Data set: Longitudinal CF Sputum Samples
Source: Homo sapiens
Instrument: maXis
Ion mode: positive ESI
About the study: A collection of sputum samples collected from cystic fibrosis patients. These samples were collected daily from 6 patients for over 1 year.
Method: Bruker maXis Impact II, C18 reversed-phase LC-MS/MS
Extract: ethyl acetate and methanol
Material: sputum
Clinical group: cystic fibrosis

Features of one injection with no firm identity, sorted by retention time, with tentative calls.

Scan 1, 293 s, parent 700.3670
(458.2387 68)
(373.1493 284)
(345.1582 75)
(317.1384 59)
(316.1296 308)
(288.1317 135)
(259.1065 227) C14H15N2O3+
(231.1113 80) C13H15N2O2+
(216.1424 112)
(215.1385 1000) C10H19N2O3+
(209.0780 47)
(169.1337 42) C9H17N2O+
(123.0363 46)
(86.0933 170)
Annotation: Tentative composition C34H50N7O9+. Confidence 0.59.
Ranked candidates for C34H49N7O9 [M+H]+: CCC(C)C(NC(=O)CNC(=O)CNC(=O)C(Cc1ccccc1)NC(=O)C1CCC(=O)N1)C(=O)N1CCCC1C(=O)NC(C(=O)O)C(C)C (in silico) 11%; CC(C)CC(NC(=O)CNC(=O)CNC(=O)C(Cc1ccccc1)NC(=O)C1CCC(=O)N1)C(=O)N1CCCC1C(=O)NC(C(=O)O)C(C)C (in silico) 3%; not listed 86%

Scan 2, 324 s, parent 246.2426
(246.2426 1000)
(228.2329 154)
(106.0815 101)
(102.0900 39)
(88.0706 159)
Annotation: Composition C14H32NO2+; not identified further. This scan alone may not settle the call.

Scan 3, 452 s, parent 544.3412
(544.3409 110) C28H51NO7P+ precursor
(526.3355 36)
(484.2502 31)
(483.2525 109)
(258.1143 42)
(185.0757 95)
(184.0713 1000) C5H15NO4P+
(146.9805 33)
(124.9966 83)
(105.1054 39)
(104.1031 392)
(86.0909 117)
Annotation: Probably LPC 20:4, C28H50NO7P, as [M+H]+. This scan alone may not settle the call. Confidence 0.74.

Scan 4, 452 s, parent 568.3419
(568.3383 88) C30H51NO7P+ precursor
(550.3325 41) C30H49NO6P+ (loss of H2O)
(507.2458 182)
(323.1512 35)
(267.1231 34)
(252.1017 37)
(209.0841 35)
(195.0975 37)
(185.0766 69)
(184.0723 1000) C5H15NO4P+
(165.0429 32)
(124.9949 50)
(123.0803 43) C8H11O+
(123.0368 57)
(115.0757 31)
(105.1069 47)
(104.1024 313)
(86.0917 95)
Annotation: Probably LPC 22:6, C30H50NO7P, as [M+H]+. Confidence 0.83.

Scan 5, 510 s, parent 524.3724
(524.3744 225) C26H55NO7P+ precursor
(341.3122 123)
(295.1225 38)
(258.1146 36)
(249.1081 51)
(237.1136 40)
(209.0773 48)
(185.0770 46)
(184.0716 1000) C5H15NO4P+
(179.0677 46)
(175.0297 36)
(137.0974 47)
(124.9973 115)
(123.0379 109)
(104.1032 210)
(97.0603 53)
(86.0916 58)
Annotation: Composition C26H55NO7P+; not identified further. Class: Glycerophospholipids. This scan alone may not settle the call. Confidence 0.98.

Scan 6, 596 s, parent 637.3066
(637.3032 188) C33H51O8P2+ precursor
(583.2498 44)
(582.2480 348)
(581.2440 1000) C29H43O8P2+ (loss of C4H8)
(526.1866 109)
(525.1818 547) C25H35O8P2+
(470.1209 44)
(469.1187 124) C21H27O8P2+
(394.0889 96)
(393.0879 756) C15H23O8P2+
(338.0270 50)
(337.0242 530)
(295.1106 74)
(260.9912 44) C5H11O8P2+
(239.0448 102)
(181.0824 42)
(147.1142 149)
(83.0438 36)
Annotation: Tentative composition C33H51O8P2+. Confidence 0.58.
Ranked candidates for C33H50O8P2 [M+H]+: CC(C)(C)c1ccc(OP2(=O)OCC3(CO2)COP(=O)(Oc2ccc(C(C)(C)C)cc2C(C)(C)C)OC3)c(C(C)(C)C)c1 47%; not listed 53%

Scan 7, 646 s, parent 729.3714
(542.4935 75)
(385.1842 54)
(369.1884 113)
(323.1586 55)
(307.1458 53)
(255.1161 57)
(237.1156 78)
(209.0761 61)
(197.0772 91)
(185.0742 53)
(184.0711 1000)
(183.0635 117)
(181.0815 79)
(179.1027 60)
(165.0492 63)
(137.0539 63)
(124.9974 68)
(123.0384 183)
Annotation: No confident match or formula.

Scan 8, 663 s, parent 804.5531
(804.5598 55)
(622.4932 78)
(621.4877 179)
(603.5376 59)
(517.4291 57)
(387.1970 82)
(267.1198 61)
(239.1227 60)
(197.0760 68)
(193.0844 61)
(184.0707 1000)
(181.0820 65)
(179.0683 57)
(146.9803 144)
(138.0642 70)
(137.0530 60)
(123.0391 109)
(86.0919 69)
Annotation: Composition C46H79NO8P+; not identified further.

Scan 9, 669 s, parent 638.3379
(621.3152 307)
(565.2487 297) C29H43O7P2+ (loss of C4H11N)
(510.1896 393)
(509.1841 1000) C25H35O7P2+
(453.1279 259)
(433.1578 179)
(369.1927 117)
(339.1442 125)
(335.1771 235)
(297.1265 128)
(279.1147 549)
(271.2087 203)
(255.1193 122)
(237.1082 142)
(223.0502 436)
(215.1413 234) C15H19O+
(211.0947 132) C11H15O4+
(123.0379 200)
Annotation: Tentative composition C33H54NO7P2+. Confidence 0.58.
Ranked candidates for C33H50O7P2 [M+NH4]+: CC(C)(C)c1ccc(OP2OCC3(CO2)COP(=O)(Oc2ccc(C(C)(C)C)cc2C(C)(C)C)OC3)c(C(C)(C)C)c1 11%; not listed 89%

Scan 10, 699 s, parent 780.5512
(780.5527 104) C42H80NNaO8P+ precursor
(723.4936 46) C39H73NaO8P+ (loss of C3H7N)
(722.4847 52)
(721.4795 117) C39H71NaO8P+ (loss of C3H9N)
(599.4972 84)
(598.4850 73)
(597.4824 173)
(577.5161 54)
(576.5115 74)
(575.5051 113) C37H67O4+
(255.1217 40)
(211.0949 41)
(197.0776 48)
(185.0743 75)
(184.0714 1000)
(146.9794 354)
(123.0379 60)
(86.0908 41)
Annotation: Tentative composition C42H80NNaO8P+. Class: Glycerophospholipids. Confidence 0.62.

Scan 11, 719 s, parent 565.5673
(327.3377 116) C20H43N2O+
(311.3173 138)
(310.3100 1000) C20H40NO+
(309.1652 68)
(299.3042 92) C18H39N2O+
(293.1342 71)
(283.2805 117)
(282.2784 770) C18H36NO+
(281.2979 141)
(279.1204 66)
(269.1351 66)
(267.1200 79)
(237.1105 66)
(209.0782 95)
(193.0832 72)
(179.0673 76)
(137.0532 129)
(123.0387 146)
Annotation: Tentative composition C36H73N2O2+. Confidence 0.56.
Ranked candidates for C36H72N2O2 [M+H]+: N-[2-(hexadecanoylamino)ethyl]octadecanamide, CCCCCCCCCCCCCCCCCC(=O)NCCNC(=O)CCCCCCCCCCCCCCC 20%; N-[4-(hexadecanoylamino)butyl]hexadecanamide, CCCCCCCCCCCCCCCC(=O)NCCCCNC(=O)CCCCCCCCCCCCCCC 6%; not listed 74%

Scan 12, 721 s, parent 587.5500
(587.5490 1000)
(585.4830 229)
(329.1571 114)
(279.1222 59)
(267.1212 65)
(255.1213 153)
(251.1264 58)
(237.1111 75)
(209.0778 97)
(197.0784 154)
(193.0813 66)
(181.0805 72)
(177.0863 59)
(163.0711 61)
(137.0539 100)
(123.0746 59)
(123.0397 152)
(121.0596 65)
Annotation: Tentative composition C36H72N2NaO2+. This ion alone may not settle the call.

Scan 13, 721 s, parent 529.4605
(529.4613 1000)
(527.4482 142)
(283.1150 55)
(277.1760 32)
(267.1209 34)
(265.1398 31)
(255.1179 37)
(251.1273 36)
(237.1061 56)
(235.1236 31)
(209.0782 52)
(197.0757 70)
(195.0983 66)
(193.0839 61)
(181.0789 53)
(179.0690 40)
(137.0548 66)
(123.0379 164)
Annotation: Tentative composition C33H62NaO3+. This ion alone may not settle the call.

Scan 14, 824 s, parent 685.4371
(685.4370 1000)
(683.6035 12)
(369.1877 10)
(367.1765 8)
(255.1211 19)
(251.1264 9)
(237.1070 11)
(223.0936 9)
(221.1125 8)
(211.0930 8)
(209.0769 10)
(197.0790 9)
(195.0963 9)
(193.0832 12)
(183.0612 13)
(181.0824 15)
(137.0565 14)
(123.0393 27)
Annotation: Tentative composition C42H63NaO4P+. This ion alone may not settle the call.

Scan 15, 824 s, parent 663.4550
(608.4070 67)
(607.3889 140) C38H56O4P+ (loss of C4H8)
(552.3329 135)
(551.3295 503) C34H48O4P+
(496.2718 266)
(495.2688 1000) C30H40O4P+
(440.2055 115)
(439.2071 427)
(383.1413 139) C22H24O4P+
(363.1731 65)
(337.1619 57)
(325.1648 64)
(197.0774 101)
(181.0811 75)
(179.0667 73)
(139.0695 57)
(137.0563 120)
(123.0378 118)
Annotation: Likely Tris(2,4-di-tert-butylphenyl)phosphate, CC(C)(C)c1ccc(OP(=O)(Oc2ccc(C(C)(C)C)cc2C(C)(C)C)Oc2ccc(C(C)(C)C)cc2C(C)(C)C)c(C(C)(C)C)c1 or a close isomer (C42H63O4P, [M+H]+). Class: Organic phosphoric acids and derivatives. Confidence 0.71.
Ranked candidates for C42H63O4P [M+H]+: Tris(2,4-di-tert-butylphenyl)phosphate, CC(C)(C)c1ccc(OP(=O)(Oc2ccc(C(C)(C)C)cc2C(C)(C)C)Oc2ccc(C(C)(C)C)cc2C(C)(C)C)c(C(C)(C)C)c1 50%; not listed 50%

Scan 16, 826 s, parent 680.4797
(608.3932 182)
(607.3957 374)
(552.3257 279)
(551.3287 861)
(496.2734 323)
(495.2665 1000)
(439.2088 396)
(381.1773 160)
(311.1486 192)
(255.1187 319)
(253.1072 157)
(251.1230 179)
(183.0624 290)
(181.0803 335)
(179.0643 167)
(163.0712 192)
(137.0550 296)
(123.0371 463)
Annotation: Tentative composition C42H67NO4P+. This scan alone may not settle the call.

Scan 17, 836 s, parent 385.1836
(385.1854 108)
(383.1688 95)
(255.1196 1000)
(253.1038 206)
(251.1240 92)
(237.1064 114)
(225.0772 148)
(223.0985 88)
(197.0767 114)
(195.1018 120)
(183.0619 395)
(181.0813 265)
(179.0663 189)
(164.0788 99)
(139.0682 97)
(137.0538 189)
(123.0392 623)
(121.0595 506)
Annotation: Likely calcium adduct ion: CaC17H33N2O3S+. Confidence 0.59.
